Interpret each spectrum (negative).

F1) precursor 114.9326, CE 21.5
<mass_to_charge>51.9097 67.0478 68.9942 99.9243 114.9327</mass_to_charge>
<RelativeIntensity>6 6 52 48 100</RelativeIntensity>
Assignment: Reads as inorganic or metal-containing ion. This scan alone may not settle the call. Confidence 0.78. The spectrum may be mixed. Elutes at 13.3 min.

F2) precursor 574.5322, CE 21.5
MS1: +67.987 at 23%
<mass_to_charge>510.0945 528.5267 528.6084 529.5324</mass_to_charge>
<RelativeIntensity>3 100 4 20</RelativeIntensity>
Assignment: Reads as inorganic or metal-containing ion. This scan alone may not settle the call. Confidence 0.78. Elutes at 13.3 min.

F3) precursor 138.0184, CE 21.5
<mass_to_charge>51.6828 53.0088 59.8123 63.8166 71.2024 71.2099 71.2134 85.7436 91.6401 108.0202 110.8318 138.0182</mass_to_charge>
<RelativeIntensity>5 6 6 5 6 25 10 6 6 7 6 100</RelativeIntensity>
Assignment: Reads as inorganic or metal-containing ion. This scan alone may not settle the call. Confidence 0.78. Elutes at 13.3 min.

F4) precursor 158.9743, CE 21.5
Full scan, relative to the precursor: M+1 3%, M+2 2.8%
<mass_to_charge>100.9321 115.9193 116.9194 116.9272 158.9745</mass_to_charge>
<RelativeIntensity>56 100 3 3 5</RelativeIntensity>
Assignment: Reads as inorganic or metal-containing ion. Confidence 0.80. Elutes at 13.3 min.

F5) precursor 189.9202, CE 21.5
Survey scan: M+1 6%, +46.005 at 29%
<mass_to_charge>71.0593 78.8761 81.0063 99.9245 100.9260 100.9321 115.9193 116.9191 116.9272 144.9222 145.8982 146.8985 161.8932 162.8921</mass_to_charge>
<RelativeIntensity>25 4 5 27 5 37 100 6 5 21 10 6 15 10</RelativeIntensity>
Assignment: Reads as inorganic or metal-containing ion. Confidence 0.80. Elutes at 13.3 min.

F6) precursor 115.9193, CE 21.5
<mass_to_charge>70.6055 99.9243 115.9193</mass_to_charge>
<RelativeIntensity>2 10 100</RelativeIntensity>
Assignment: Reads as inorganic or metal-containing ion. This scan alone may not settle the call. Confidence 0.78. Elutes at 13.3 min.

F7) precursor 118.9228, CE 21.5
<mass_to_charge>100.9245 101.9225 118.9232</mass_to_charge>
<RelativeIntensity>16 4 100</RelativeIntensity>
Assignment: Reads as inorganic or metal-containing ion. This scan alone may not settle the call. Confidence 0.78. The spectrum may be mixed. Elutes at 13.3 min.

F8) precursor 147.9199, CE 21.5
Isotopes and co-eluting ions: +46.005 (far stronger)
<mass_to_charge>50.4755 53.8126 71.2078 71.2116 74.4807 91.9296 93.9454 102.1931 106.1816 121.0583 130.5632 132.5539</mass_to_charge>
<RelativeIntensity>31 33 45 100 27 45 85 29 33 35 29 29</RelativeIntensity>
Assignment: Reads as inorganic or metal-containing ion. This scan alone may not settle the call. Confidence 0.78. Elutes at 13.3 min.

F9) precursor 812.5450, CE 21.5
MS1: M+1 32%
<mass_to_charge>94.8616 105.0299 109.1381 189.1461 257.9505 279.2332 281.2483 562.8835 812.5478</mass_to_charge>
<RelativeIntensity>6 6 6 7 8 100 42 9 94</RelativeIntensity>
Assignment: Likely the lipid PS 38:3 (C44H80NO10P, [M-H]-). Confidence 0.80. Elutes at 13.3 min.
Assigned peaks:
- 279.2332 C18H31O2-
- 281.2483 C18H33O2-
- 812.5478 C44H79NO10P- (precursor)

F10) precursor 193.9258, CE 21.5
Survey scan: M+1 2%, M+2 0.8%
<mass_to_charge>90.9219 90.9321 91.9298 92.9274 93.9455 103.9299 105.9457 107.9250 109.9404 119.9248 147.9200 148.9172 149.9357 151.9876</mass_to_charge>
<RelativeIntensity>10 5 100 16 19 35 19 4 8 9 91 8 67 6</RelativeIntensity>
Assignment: Reads as inorganic or metal-containing ion. Confidence 0.80. Elutes at 13.3 min.

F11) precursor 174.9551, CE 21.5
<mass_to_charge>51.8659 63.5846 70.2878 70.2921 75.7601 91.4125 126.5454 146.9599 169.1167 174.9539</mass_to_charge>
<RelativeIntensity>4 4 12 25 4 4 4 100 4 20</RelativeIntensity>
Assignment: Reads as inorganic or metal-containing ion. This scan alone may not settle the call. Confidence 0.78. Elutes at 13.3 min.

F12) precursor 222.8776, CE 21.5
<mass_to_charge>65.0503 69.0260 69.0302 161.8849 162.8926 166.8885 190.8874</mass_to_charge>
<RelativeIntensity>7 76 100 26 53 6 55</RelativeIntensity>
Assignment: Reads as inorganic or metal-containing ion. Confidence 0.80. Elutes at 13.3 min.

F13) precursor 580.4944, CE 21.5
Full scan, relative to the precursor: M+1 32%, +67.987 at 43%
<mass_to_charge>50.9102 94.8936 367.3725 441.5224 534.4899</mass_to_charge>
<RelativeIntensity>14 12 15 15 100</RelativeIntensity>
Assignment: Ion formula probably C35H66NO5-. Confidence 0.89. Elutes at 13.3 min.
Assigned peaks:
- 534.4899 C34H64NO3- (loss of CH2O2)

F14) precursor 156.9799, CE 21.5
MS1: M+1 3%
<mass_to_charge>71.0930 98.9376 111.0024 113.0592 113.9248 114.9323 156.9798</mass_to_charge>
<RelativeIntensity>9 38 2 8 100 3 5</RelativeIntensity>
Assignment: Reads as inorganic or metal-containing ion. Confidence 0.80. Elutes at 13.3 min.

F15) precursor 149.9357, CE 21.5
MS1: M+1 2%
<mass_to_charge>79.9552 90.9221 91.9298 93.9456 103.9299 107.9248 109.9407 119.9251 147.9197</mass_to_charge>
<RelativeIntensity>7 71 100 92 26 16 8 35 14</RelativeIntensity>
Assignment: Reads as inorganic or metal-containing ion. Confidence 0.80. Elutes at 13.3 min.

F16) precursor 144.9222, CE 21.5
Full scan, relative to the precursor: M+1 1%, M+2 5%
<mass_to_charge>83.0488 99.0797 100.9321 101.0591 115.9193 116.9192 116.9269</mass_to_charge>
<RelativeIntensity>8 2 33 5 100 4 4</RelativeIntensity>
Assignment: Reads as inorganic or metal-containing ion. Confidence 0.80. Elutes at 13.4 min.

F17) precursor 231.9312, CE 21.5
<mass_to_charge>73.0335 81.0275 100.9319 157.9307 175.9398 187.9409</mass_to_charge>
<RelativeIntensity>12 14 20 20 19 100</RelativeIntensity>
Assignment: Reads as inorganic or metal-containing ion. Confidence 0.65. Elutes at 13.4 min.

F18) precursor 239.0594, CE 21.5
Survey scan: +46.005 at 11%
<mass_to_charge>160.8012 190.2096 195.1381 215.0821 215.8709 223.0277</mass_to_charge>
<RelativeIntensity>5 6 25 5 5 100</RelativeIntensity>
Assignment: Candidate ion formulas, none certain: C8H15O6S- (score 0.41, explains 41%). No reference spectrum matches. Elutes at 13.4 min.

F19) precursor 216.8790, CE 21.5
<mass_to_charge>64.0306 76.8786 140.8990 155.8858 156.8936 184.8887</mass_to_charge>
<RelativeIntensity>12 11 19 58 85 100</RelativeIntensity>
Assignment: Reads as inorganic or metal-containing ion. Confidence 0.80. Elutes at 13.4 min.

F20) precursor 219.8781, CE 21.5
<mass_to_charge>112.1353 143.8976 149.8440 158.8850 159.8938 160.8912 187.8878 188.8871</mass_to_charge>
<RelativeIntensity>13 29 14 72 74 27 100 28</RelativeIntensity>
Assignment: Reads as inorganic or metal-containing ion. Confidence 0.80. Elutes at 13.4 min.

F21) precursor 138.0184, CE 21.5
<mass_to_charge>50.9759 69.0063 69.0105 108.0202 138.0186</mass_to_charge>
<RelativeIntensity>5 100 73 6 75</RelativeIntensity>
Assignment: Reads as inorganic or metal-containing ion. This scan alone may not settle the call. Confidence 0.78. Elutes at 13.4 min.

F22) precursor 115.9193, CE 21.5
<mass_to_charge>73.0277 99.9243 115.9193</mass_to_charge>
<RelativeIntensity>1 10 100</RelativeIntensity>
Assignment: Reads as inorganic or metal-containing ion. This scan alone may not settle the call. Confidence 0.78. Elutes at 13.5 min.

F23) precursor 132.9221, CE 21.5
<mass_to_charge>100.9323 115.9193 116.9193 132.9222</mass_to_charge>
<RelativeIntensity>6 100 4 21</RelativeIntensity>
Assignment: Reads as inorganic or metal-containing ion. This scan alone may not settle the call. Confidence 0.78. Elutes at 13.5 min.

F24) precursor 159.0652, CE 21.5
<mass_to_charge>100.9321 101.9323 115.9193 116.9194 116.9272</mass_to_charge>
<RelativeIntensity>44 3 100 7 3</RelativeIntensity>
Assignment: Reads as inorganic or metal-containing ion. Confidence 0.80. The spectrum may be mixed. Elutes at 13.5 min.

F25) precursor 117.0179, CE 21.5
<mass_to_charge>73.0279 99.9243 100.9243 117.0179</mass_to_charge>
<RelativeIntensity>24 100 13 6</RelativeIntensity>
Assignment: Reads as inorganic or metal-containing ion. Confidence 0.80. The spectrum may be mixed. Elutes at 13.5 min.

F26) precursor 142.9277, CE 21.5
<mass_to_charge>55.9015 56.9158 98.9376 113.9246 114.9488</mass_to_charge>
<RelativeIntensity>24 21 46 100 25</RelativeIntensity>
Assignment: Reads as inorganic or metal-containing ion. Confidence 0.65. Elutes at 13.5 min.

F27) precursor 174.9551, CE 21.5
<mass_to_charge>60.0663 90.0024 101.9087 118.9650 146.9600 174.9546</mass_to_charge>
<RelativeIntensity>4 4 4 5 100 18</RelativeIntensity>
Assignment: Reads as inorganic or metal-containing ion. Confidence 0.65. Elutes at 13.5 min.

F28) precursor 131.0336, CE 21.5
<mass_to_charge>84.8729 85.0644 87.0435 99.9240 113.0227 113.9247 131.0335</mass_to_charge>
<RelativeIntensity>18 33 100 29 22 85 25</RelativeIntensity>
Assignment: Neutral losses: CO2 to 87.0435. No confident formula. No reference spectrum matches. The spectrum may be mixed. Elutes at 13.5 min.

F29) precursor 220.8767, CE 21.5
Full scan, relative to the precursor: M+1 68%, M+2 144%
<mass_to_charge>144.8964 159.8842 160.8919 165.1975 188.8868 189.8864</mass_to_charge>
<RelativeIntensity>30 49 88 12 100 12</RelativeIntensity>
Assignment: Reads as inorganic or metal-containing ion. Confidence 0.80. Elutes at 13.5 min.

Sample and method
Organism: Solanum lycopersicum
Instrument: Thermo Q Exactive Plus Orbitrap
Study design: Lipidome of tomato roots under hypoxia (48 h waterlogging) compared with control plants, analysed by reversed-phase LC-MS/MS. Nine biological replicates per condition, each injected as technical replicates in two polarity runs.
Sample metadata: method: C30 reversed phase, negative mode; material: roots; strain: Moneymaker; extract: isopropanol/chloroform/methanol lipid extraction; treatment: control (no waterlogging)
Study: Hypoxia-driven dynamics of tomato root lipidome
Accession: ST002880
